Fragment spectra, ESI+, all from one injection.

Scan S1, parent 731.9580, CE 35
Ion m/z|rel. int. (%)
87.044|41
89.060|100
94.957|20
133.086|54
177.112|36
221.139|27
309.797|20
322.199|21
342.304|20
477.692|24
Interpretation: Unknown. The spectrum may be mixed. RT = 472 s

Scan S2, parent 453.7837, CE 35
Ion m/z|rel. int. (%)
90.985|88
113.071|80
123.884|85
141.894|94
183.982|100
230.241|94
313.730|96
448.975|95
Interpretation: Reads as inorganic or metal-containing ion. (p = 0.65). RT = 473 s

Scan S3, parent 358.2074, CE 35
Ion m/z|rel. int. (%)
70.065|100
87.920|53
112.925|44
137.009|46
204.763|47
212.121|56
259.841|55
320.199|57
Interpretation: Tentative composition C15H28N5O5+. A better scan would help confirm this. Much of the strong signal is not assigned to this ion. RT = 473 s

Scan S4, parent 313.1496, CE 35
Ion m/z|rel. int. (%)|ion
70.065|100|C4H8N+
155.081|9|C7H11N2O2+ (C6H10N2O3 lost)
183.075|26|C8H11N2O3+ (C5H10N2O2 lost)
237.107|6|
254.113|5|
Interpretation: Ion C13H21N4O5+, likely [M+H]+ of C13H20N4O5; structure open. (p = 0.86). RT = 473 s

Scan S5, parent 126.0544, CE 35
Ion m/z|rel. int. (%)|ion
53.038|9|C4H5+ (C2H3NO2 lost)
54.034|4|C3H4N+ (C3H4O2 lost)
56.049|7|C3H6N+ (C3H2O2 lost)
56.964|5|
71.012|6|C3H3O2+ (C3H5N lost)
80.049|7|C5H6N+ (CH2O2 lost)
81.033|5|C5H5O+ (CH3NO lost)
84.959|11|
108.044|6|C6H6NO+ (H2O lost)
126.054|100|C6H8NO2+ (precursor)
Interpretation: Ion C6H8NO2+, likely [M+H]+ of C6H7NO2; structure open. (p = 0.79). RT = 473 s.
Ranked candidates for C6H7NO2 [M+H]+: 7-methyl-4H-1,4-oxazepin-5-one, CC1=CC(=O)NC=CO1: 0.09 | 2-methyl-4H-1,4-oxazepin-5-one, CC1=CNC(=O)C=CO1: 0.06 | Cc1occc(=O)c1N (in silico): 0.04 | 2-methyl-1,4-oxazepin-6-ol, CC1=CN=CC(O)=CO1: 0.03 | Cc1c(N)occc1=O (in silico): 0.03 | none of these: 0.75

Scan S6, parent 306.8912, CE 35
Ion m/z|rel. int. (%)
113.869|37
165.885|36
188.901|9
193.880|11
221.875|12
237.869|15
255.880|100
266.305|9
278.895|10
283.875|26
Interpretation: Reads as inorganic or metal-containing ion. (p = 0.80). RT = 471 s

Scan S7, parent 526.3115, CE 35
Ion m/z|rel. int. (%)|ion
87.896|20|
88.039|49|C3H6NO2+
88.045|19|
89.059|28|C4H9O2+
123.027|23|
133.923|20|
310.978|22|
327.201|33|
341.304|100|C21H41O3+ (C3H8NO6P lost)
421.271|25|C21H42O6P+ (C3H7NO3 lost)
Interpretation: Probably LPS 18:0, C24H48NO9P, as [M+H]+. (p = 0.73). RT = 475 s

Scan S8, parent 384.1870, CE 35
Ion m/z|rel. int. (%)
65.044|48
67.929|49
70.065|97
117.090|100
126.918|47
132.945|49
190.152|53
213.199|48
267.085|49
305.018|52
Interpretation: Tentative composition C16H26N5O6+. A better scan would help confirm this. Much of the strong signal is not assigned to this ion. RT = 472 s

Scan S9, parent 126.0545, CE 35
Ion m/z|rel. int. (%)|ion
53.038|12|C4H5+ (C2H3NO2 lost)
54.034|4|C3H4N+ (C3H4O2 lost)
56.049|5|C3H6N+ (C3H2O2 lost)
56.964|11|
71.012|6|C3H3O2+ (C3H5N lost)
80.049|7|C5H6N+ (CH2O2 lost)
81.033|8|C5H5O+ (CH3NO lost)
84.959|12|
108.044|10|C6H6NO+ (H2O lost)
126.054|100|C6H8NO2+ (precursor)
Interpretation: Ion C6H8NO2+, likely [M+H]+ of C6H7NO2; structure open. (p = 0.79). RT = 471 s.
Ranked candidates for C6H7NO2 [M+H]+: 7-methyl-4H-1,4-oxazepin-5-one, CC1=CC(=O)NC=CO1: 0.09 | 2-methyl-4H-1,4-oxazepin-5-one, CC1=CNC(=O)C=CO1: 0.06 | Cc1occc(=O)c1N (in silico): 0.04 | 2-methyl-1,4-oxazepin-6-ol, CC1=CN=CC(O)=CO1: 0.03 | Cc1c(N)occc1=O (in silico): 0.03 | none of these: 0.75

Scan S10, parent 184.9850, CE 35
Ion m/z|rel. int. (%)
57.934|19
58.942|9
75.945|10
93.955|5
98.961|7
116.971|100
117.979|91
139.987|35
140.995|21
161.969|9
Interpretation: Reads as inorganic or metal-containing ion. (p = 0.80). RT = 472 s

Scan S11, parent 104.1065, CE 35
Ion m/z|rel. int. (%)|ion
58.065|18|C3H8N+ (C2H6O lost)
60.080|60|C3H10N+ (C2H4O lost)
62.929|6|
64.985|6|
104.106|100|C5H14NO+ (precursor)
Interpretation: Tentatively Choline, C[N+](C)(C)CCO (C5H14NO, [M]+). Likely class: Organonitrogen compounds. (p = 0.57). RT = 471 s.
Ranked candidates for C5H14NO [M]+: Choline, C[N+](C)(C)CCO: 0.57 | none of these: 0.43

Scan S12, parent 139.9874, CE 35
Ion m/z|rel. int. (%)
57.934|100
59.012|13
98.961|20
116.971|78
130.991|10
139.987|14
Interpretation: Reads as inorganic or metal-containing ion. (p = 0.80). RT = 471 s

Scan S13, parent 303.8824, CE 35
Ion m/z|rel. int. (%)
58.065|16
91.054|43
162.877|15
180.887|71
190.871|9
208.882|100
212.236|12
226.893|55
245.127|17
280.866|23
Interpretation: Reads as inorganic or metal-containing ion. (p = 0.80). RT = 470 s

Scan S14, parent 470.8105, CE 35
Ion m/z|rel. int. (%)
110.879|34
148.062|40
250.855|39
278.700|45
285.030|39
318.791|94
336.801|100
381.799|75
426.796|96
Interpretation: Reads as inorganic or metal-containing ion. (p = 0.65). RT = 471 s

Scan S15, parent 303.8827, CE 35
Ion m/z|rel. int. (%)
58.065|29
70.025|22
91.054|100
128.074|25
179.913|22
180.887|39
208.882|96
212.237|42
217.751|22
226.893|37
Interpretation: Reads as inorganic or metal-containing ion. A better scan would help confirm this. (p = 0.78). RT = 474 s

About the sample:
Species: Homo sapiens
MS platform: Obitrap ID-X Tribrid
Run details: time: 2-10 days (fresh, pre-placement); material: tibial bone; method: HILIC, positive ESI, metabolomics; clinical group: deceased body donor; decomposition stage: Fresh
Data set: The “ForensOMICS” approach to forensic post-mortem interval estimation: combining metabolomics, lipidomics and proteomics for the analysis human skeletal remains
